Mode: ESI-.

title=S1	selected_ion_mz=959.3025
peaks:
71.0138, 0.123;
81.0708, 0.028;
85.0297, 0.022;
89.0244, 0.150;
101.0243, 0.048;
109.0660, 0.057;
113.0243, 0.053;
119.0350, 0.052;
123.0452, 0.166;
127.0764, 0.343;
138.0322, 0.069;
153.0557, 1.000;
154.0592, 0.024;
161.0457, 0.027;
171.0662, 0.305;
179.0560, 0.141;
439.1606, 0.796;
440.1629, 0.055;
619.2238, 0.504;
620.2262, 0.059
Likely formula C42H56O25 ([M-H]-, ion C42H55O25-). Likely class: Organooxygen compounds. Confidence 0.89. Collision energy 27.5.
Peak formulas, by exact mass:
  71.0138: C3H3O2-
  89.0244: C3H5O3-
  101.0243: C4H5O3-
  109.0660: C7H9O-
  113.0243: C5H5O3-
  119.0350: C4H7O4-
  123.0452: C7H7O2-
  127.0764: C7H11O2-
  153.0557: C8H9O3-
  171.0662: C8H11O4-
  179.0560: C6H11O6-

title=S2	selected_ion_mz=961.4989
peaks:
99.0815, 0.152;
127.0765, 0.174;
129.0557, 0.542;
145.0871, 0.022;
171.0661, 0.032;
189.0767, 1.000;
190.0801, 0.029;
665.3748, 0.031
By mass alone: 129.0557 C6H9O3-, 127.0765 C7H11O2-, 99.0815 C6H11O-. Formula: undetermined. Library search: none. Collision energy 27.5.

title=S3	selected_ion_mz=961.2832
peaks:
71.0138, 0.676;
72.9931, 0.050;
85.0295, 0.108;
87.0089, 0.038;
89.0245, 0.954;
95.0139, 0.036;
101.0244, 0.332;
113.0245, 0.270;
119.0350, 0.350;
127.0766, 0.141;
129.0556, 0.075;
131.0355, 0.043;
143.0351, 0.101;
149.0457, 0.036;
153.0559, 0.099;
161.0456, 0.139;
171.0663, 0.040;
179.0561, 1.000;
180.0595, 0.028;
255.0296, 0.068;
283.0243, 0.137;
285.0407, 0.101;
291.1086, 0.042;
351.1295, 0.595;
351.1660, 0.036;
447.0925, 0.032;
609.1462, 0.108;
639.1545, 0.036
Tentative composition C41H53O26-. Confidence 0.83. Collision energy 27.5.
Peak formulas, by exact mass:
  71.0138: C3H3O2-
  72.9931: C2HO3-
  85.0295: C4H5O2-
  89.0245: C3H5O3-
  101.0244: C4H5O3-
  113.0245: C5H5O3-
  119.0350: C4H7O4-
  127.0766: C7H11O2-
  129.0556: C6H9O3-
  131.0355: C5H7O4-
  143.0351: C6H7O4-
  153.0559: C8H9O3-
  161.0456: C6H9O5-
  171.0663: C8H11O4-
  179.0561: C6H11O6-
  285.0407: C15H9O6-
  291.1086: C12H19O8-
  609.1462: C27H29O16-

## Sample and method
Study organism: Bletilla striata
Instrument: Q Exactive
Data set: Reference metabolome of Bletilla striata, several tissues, redundant spectra removed
